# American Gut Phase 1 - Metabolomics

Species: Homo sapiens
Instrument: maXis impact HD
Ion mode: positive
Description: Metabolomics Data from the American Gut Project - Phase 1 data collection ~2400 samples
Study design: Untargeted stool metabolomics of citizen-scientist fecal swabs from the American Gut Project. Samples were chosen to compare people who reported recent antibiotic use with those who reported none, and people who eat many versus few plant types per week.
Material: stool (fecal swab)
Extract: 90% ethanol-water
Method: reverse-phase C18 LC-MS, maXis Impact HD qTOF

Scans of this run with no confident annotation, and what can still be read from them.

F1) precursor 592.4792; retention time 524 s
115.072 18
117.089 39
171.138 20 C10H19O2+
199.168 82 C12H23O2+
227.199 100 C14H27O2+
233.174 19 C12H25O4+
255.225 23
291.215 26 C15H31O5+
310.310 50 C20H40NO+
592.479 54 C32H66NO8+ (precursor)
-> Best ion formula, uncertain: C32H66NO8+. A better scan would help confirm this. Estimated probability 0.78.

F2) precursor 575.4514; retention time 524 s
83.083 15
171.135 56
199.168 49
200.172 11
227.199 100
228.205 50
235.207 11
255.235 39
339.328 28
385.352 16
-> Best ion formula, uncertain: C32H63O8+. A better scan would help confirm this.

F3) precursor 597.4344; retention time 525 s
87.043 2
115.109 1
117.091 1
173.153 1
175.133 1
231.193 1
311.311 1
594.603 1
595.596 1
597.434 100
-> Best ion formula, uncertain: C32H62NaO8+. Another ion of the same compound would help confirm this.
